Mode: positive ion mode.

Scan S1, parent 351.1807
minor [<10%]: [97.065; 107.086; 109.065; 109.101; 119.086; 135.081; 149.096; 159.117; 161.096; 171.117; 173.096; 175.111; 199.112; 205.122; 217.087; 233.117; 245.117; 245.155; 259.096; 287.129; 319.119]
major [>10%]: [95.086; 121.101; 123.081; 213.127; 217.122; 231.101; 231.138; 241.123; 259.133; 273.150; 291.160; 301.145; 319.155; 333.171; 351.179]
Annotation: Ion formula C19H27O6+; adduct and structure open. A better scan would help confirm this. tR 479 s.
Peaks: 95.086 C7H11+; 97.065 C6H9O+; 107.086 C8H11+; 109.065 C7H9O+; 109.101 C8H13+; 119.086 C9H11+; 121.101 C9H13+; 135.081 C9H11O+; 149.096 C10H13O+; 159.117 C12H15+; 161.096 C11H13O+; 171.117 C13H15+; 173.096 C12H13O+; 175.111 C12H15O+; 199.112 C14H15O+; 205.122 C13H17O2+; 213.127 C15H17O+; 217.087 C13H13O3+; 217.122 C14H17O2+; 231.101 C14H15O3+; 231.138 C15H19O2+; 233.117 C14H17O3+; 241.123 C16H17O2+; 245.117 C15H17O3+; 245.155 C16H21O2+; 259.133 C16H19O3+; 273.150 C17H21O3+; 287.129 C17H19O4+; 291.160 C17H23O4+; 301.145 C18H21O4+; 319.155 C18H23O5+; 333.171 C19H25O5+; 351.179 C19H27O6+ (precursor)

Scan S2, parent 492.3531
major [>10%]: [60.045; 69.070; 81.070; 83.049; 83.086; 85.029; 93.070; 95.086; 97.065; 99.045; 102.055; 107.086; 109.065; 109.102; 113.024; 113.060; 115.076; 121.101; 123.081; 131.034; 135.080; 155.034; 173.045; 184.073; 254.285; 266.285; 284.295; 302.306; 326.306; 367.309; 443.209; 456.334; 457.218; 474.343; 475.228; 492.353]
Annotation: C25H50NO8+; most likely C25H49NO8 as [M+H]+. No structure assigned. tR 505 s.
Peaks: 60.045 C2H6NO+; 69.070 C5H9+; 81.070 C6H9+; 83.049 C5H7O+; 83.086 C6H11+; 85.029 C4H5O2+; 93.070 C7H9+; 95.086 C7H11+; 97.065 C6H9O+; 99.045 C5H7O2+; 102.055 C4H8NO2+; 107.086 C8H11+; 109.065 C7H9O+; 109.102 C8H13+; 113.024 C5H5O3+; 113.060 C6H9O2+; 115.076 C6H11O2+; 121.101 C9H13+; 131.034 C5H7O4+; 135.080 C9H11O+; 155.034 C7H7O4+; 173.045 C7H9O5+; 184.073 C9H12O4+•; 254.285 C17H36N+; 266.285 C18H36N+; 284.295 C18H38NO+; 302.306 C18H40NO2+; 326.306 C20H40NO2+; 456.334 C25H46NO6+; 474.343 C25H48NO7+; 492.353 C25H50NO8+ (precursor)

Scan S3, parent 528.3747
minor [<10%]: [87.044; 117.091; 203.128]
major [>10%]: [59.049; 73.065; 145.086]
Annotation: C25H54NO10+; most likely C25H50O10 as [M+NH4]+. No structure assigned. tR 503 s.
Peaks: 59.049 C3H7O+; 73.065 C4H9O+; 87.044 C4H7O2+; 145.086 C7H13O3+

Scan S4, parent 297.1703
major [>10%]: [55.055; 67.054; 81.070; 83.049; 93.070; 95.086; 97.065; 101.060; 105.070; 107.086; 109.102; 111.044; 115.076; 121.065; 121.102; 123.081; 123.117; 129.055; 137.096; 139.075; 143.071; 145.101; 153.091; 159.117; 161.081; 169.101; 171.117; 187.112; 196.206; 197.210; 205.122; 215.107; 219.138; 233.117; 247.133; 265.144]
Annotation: C16H25O5+; most likely C16H24O5 as [M+H]+. No structure assigned. tR 501 s.
Peaks: 55.055 C4H7+; 67.054 C5H7+; 81.070 C6H9+; 83.049 C5H7O+; 93.070 C7H9+; 95.086 C7H11+; 97.065 C6H9O+; 101.060 C5H9O2+; 105.070 C8H9+; 107.086 C8H11+; 109.102 C8H13+; 111.044 C6H7O2+; 115.076 C6H11O2+; 121.065 C8H9O+; 121.102 C9H13+; 123.117 C9H15+; 129.055 C6H9O3+; 137.096 C9H13O+; 139.075 C8H11O2+; 143.071 C7H11O3+; 145.101 C11H13+; 153.091 C9H13O2+; 159.117 C12H15+; 161.081 C7H13O4+; 169.101 C13H13+; 171.117 C13H15+; 187.112 C13H15O+; 205.122 C13H17O2+; 215.107 C14H15O2+; 219.138 C14H19O2+; 233.117 C14H17O3+; 247.133 C15H19O3+; 265.144 C15H21O4+

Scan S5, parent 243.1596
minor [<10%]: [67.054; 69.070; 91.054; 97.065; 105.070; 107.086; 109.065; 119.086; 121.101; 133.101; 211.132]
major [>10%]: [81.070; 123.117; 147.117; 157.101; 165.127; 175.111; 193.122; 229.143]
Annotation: Tentatively the lipid FA 12:2;O2 methyl ester (C13H22O4, [M+H]+). tR 471 s.
Peaks: 81.070 C6H9+; 91.054 C7H7+; 97.065 C6H9O+; 105.070 C8H9+; 107.086 C8H11+; 119.086 C9H11+; 121.101 C9H13+; 123.117 C9H15+; 133.101 C10H13+; 147.117 C11H15+; 157.101 C12H13+; 165.127 C11H17O+; 175.111 C12H15O+; 193.122 C12H17O2+; 211.132 C12H19O3+; 229.143 C12H21O4+

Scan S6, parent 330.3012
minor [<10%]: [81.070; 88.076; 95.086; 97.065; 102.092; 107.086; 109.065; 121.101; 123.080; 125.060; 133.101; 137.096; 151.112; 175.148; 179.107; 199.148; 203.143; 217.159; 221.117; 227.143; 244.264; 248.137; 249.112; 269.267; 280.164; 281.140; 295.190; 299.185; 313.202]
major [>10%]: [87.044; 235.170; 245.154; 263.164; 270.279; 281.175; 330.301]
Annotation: Best ion formula, uncertain: C19H40NO3+. tR 488 s.

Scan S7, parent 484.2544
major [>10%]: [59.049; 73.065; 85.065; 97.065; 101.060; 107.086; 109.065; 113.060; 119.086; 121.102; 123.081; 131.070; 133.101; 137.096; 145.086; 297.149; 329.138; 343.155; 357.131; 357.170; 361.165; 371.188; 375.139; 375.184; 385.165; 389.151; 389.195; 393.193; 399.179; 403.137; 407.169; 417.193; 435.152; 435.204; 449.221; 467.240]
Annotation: Best ion formula, uncertain: C24H38NO9+. tR 468 s.
Peaks: 59.049 C3H7O+; 73.065 C4H9O+; 85.065 C5H9O+; 97.065 C6H9O+; 101.060 C5H9O2+; 107.086 C8H11+; 109.065 C7H9O+; 113.060 C6H9O2+; 119.086 C9H11+; 121.102 C9H13+; 131.070 C6H11O3+; 133.101 C10H13+; 137.096 C9H13O+; 145.086 C7H13O3+; 357.170 C21H25O5+; 385.165 C22H25O6+; 389.195 C22H29O6+; 393.193 C24H27NO4+•; 399.179 C23H27O6+; 407.169 C21H27O8+; 417.193 C23H29O7+

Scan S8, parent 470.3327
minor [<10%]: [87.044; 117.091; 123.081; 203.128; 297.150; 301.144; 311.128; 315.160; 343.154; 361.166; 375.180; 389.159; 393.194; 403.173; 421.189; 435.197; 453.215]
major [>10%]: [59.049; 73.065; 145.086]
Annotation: C22H48NO9+; most likely C22H44O9 as [M+NH4]+. No structure assigned. tR 471 s.
Peaks: 59.049 C3H7O+; 73.065 C4H9O+; 87.044 C4H7O2+; 145.086 C7H13O3+

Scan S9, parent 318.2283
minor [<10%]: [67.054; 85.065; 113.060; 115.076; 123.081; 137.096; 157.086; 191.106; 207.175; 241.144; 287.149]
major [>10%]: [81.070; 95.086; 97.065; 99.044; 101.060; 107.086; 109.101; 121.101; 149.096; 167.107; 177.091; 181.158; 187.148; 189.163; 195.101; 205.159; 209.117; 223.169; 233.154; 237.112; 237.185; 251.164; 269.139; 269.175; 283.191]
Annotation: C16H32NO5+; most likely C16H28O5 as [M+NH4]+. No structure assigned. tR 485 s.
Peaks: 67.054 C5H7+; 81.070 C6H9+; 85.065 C5H9O+; 95.086 C7H11+; 97.065 C6H9O+; 99.044 C5H7O2+; 101.060 C5H9O2+; 107.086 C8H11+; 109.101 C8H13+; 113.060 C6H9O2+; 115.076 C6H11O2+; 121.101 C9H13+; 137.096 C9H13O+; 149.096 C10H13O+; 157.086 C8H13O3+; 167.107 C10H15O2+; 181.158 C12H21O+; 187.148 C14H19+; 189.163 C14H21+; 205.159 C14H21O+; 207.175 C14H23O+; 223.169 C14H23O2+; 233.154 C15H21O2+; 237.185 C15H25O2+; 241.144 C13H21O4+; 251.164 C15H23O3+; 269.175 C15H25O4+; 283.191 C16H27O4+

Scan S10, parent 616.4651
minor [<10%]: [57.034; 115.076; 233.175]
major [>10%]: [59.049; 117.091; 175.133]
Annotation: [M+NH4]+ of C30H62O11, probably PPG (10), CC(O)COC(C)COC(C)COC(C)COC(C)COC(C)COC(C)COC(C)COC(C)COC(C)CO. Class: Organooxygen compounds. tR 497 s.
Structure candidates for C30H62O11 [M+NH4]+, most likely first: PPG (10), CC(O)COC(C)COC(C)COC(C)COC(C)COC(C)COC(C)COC(C)COC(C)COC(C)CO (0.81); CC(O)COC(C)COC(C)COC(C)COC(C)COCC(C)OCC(C)OCC(C)OCC(C)OCC(C)O (0.06); none of these (0.13)
Peaks: 57.034 C3H5O+; 59.049 C3H7O+; 115.076 C6H11O2+; 117.091 C6H13O2+; 175.133 C9H19O3+; 233.175 C12H25O4+

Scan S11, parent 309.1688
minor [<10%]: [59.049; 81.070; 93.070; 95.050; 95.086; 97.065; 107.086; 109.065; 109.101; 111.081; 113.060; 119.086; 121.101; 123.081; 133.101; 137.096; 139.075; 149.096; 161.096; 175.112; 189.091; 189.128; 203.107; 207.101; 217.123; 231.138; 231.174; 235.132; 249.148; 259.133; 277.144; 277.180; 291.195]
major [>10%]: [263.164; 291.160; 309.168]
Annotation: Mass differences fit C2H4O2 to 249.148. Small ions: 149.096 C10H13O+, 133.101 C10H13+, 121.101 C9H13+, 119.086 C9H11+, 113.060 C6H9O2+, 111.081 C7H11O+, 109.101 C8H13+, 109.065 C7H9O+, 107.086 C8H11+, 97.065 C6H9O+, 95.086 C7H11+, 95.050 C6H7O+, 93.070 C7H9+, 81.070 C6H9+, 59.049 C3H7O+. Tentative formulas, best first: C12H26ClN4O3+ (score 0.09, explains 96%). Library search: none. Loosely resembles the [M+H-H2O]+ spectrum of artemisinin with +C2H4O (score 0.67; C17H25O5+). tR 492 s.

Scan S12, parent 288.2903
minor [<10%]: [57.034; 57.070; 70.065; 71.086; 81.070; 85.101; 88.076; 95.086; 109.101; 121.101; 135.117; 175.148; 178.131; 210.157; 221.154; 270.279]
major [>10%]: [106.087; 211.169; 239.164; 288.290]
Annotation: Ion formula C17H38NO2+; adduct and structure open. tR 490 s.

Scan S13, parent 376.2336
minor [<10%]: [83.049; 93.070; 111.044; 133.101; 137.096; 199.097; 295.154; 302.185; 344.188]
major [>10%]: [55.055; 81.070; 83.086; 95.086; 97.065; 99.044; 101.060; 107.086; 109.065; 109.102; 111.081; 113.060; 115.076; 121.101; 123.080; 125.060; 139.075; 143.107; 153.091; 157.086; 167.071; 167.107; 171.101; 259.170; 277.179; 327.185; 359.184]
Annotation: Best ion formula, uncertain: C18H34NO7+. tR 503 s.
Structure candidates for C18H30O7 [M+NH4]+, most likely first: COC(=O)C=C(C)C(O)C1OCC(CC=CC(C)C(C)O)C(O)C1O (0.13); COC(=O)C=C(C)CC1OCC(O)(CC=CC(C)C(C)O)C(O)C1O (0.05); CC(=CC(=O)O)C=C(C)CC(C)(O)CCCCC(O)C(CO)C(=O)O (0.05); none of these (0.77)
Peaks: 55.055 C4H7+; 81.070 C6H9+; 83.049 C5H7O+; 83.086 C6H11+; 93.070 C7H9+; 95.086 C7H11+; 97.065 C6H9O+; 99.044 C5H7O2+; 101.060 C5H9O2+; 107.086 C8H11+; 109.065 C7H9O+; 109.102 C8H13+; 111.044 C6H7O2+; 111.081 C7H11O+; 113.060 C6H9O2+; 115.076 C6H11O2+; 121.101 C9H13+; 125.060 C7H9O2+; 133.101 C10H13+; 137.096 C9H13O+; 139.075 C8H11O2+; 143.107 C8H15O2+; 153.091 C9H13O2+; 157.086 C8H13O3+; 167.071 C9H11O3+; 167.107 C10H15O2+; 171.101 C9H15O3+; 199.097 C10H15O4+; 259.170 C17H23O2+; 277.179 C17H25O3+; 295.154 C16H23O5+

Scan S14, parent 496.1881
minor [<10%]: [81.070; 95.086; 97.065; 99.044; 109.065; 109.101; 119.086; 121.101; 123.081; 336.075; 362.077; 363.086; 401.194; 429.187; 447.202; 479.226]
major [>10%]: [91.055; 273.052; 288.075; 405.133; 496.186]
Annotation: Small ions: 91.055 C7H7+. Tentative formulas, best first: C29H26N3O5+ (score 0.23, explains 87%). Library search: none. tR 508 s.

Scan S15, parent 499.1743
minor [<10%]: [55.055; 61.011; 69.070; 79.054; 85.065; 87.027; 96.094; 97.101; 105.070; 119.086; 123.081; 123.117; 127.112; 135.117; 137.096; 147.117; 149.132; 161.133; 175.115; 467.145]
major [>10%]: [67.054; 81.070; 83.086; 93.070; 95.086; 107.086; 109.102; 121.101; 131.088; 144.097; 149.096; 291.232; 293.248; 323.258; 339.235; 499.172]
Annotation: Small ions: 161.133 C12H17+, 149.132 C11H17+, 149.096 C10H13O+, 147.117 C11H15+, 135.117 C10H15+, 127.112 C8H15O+, 123.117 C9H15+, 121.101 C9H13+, 119.086 C9H11+, 109.102 C8H13+, 107.086 C8H11+, 105.070 C8H9+, 97.101 C7H13+, 95.086 C7H11+, 93.070 C7H9+, 85.065 C5H9O+, 83.086 C6H11+, 81.070 C6H9+, 79.054 C6H7+, 69.070 C5H9+, 67.054 C5H7+, 55.055 C4H7+. Formula: undetermined. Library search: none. tR 481 s.

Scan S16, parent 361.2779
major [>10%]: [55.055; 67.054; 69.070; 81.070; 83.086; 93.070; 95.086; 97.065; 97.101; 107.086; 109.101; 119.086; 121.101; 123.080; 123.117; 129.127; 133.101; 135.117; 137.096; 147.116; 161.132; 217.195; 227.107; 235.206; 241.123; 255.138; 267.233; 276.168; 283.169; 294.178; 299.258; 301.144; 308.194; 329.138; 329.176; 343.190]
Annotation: Best ion formula, uncertain: C20H41O3S+. This ion alone may not settle the call. tR 468 s.
Peaks: 55.055 C4H7+; 67.054 C5H7+; 69.070 C5H9+; 81.070 C6H9+; 83.086 C6H11+; 93.070 C7H9+; 95.086 C7H11+; 97.065 C6H9O+; 97.101 C7H13+; 107.086 C8H11+; 109.101 C8H13+; 119.086 C9H11+; 121.101 C9H13+; 123.117 C9H15+; 129.127 C8H17O+; 133.101 C10H13+; 135.117 C10H15+; 137.096 C9H13O+; 147.116 C11H15+; 161.132 C12H17+; 267.233 C17H31O2+; 299.258 C18H35O3+

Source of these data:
Listed for the study as a whole: environmental samples, Synechococcus
Mass spectrometer: Q Exactive
Study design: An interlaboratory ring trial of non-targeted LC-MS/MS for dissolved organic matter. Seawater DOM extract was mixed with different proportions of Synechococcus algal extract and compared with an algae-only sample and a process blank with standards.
Sample metadata: method: positive mode, Q Exactive, MS2 DDA; material: marine DOM extract with 5 ug/mL algae extract added
Data set: DOM LCMS Interlab Ring Trial - Lab 2
